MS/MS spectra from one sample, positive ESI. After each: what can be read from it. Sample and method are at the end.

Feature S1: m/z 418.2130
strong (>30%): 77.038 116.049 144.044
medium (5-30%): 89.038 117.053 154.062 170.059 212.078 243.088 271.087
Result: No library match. Ranked ion formulas (unconfirmed): C23H33NO4P+ (score 0.19, explains 95%). RT = 148 s

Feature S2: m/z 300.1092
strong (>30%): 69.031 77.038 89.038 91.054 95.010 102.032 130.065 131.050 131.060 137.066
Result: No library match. No formula scored well. RT = 80 s

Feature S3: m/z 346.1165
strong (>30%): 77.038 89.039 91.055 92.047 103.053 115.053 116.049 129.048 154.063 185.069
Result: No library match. No formula scored well. RT = 96 s

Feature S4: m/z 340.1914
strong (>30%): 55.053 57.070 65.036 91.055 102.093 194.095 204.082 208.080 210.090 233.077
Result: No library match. No formula scored well. By mass alone: 57.070 C4H9+, 55.053 C4H7+. RT = 154 s

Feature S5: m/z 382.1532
strong (>30%): 134.046 182.048
medium (5-30%): 55.054 [C4H7+ (*C=C(C)C)] 57.033 [C3H5O+] 77.038 [C6H5+] 92.059 109.073 115.051 [C4H7N2O2+] 129.067 130.065 [C9H8N+]
Result: Likely CSc1nc(NCC=C(C)C)c2ncn(C3OC(CO)C(O)C3O)c2n1 (C16H23N5O4S, [M+H]+). Confidence 0.71. RT = 98 s.
Candidates for C16H23N5O4S [M+H]+, with the chance of each: CSc1nc(NCC=C(C)C)c2ncn(C3OC(CO)C(O)C3O)c2n1 0.71; not listed 0.29

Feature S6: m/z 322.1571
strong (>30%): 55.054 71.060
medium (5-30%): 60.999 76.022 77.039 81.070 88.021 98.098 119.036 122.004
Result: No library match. Ranked ion formulas (unconfirmed): C16H24N3O2S+ (score 0.31, explains 85%). By mass alone: 98.098 C6H12N+, 81.070 C6H9+, 77.039 C6H5+, 71.060 C3H7N2+, 55.054 C4H7+. RT = 95 s

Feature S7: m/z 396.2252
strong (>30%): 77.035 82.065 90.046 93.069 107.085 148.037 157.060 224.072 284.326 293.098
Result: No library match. No formula scored well. By mass alone: 107.085 C8H11+. RT = 111 s

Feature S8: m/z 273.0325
strong (>30%): 89.037 [C7H5+] 116.048 [C8H6N+]
medium (5-30%): 63.022 [C5H3+] 77.038 [C6H5+] 79.054 83.989 [C3H2NS+] 90.042 111.985 [C4H2NOS+] 115.051
weak (<5%): 217.083
Result: Tentatively Indolokine A5, O=C(O)c1csc(C(=O)c2c[nH]c3ccccc23)n1 (C13H8N2O3S, [M+H]+). Confidence 0.68. RT = 100 s.
Candidates for C13H8N2O3S [M+H]+, with the chance of each: Indolokine A5, O=C(O)c1csc(C(=O)c2c[nH]c3ccccc23)n1 0.68; not listed 0.32

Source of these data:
Source: Antarctic bacteria
MS platform: Agilent QTOF
Study: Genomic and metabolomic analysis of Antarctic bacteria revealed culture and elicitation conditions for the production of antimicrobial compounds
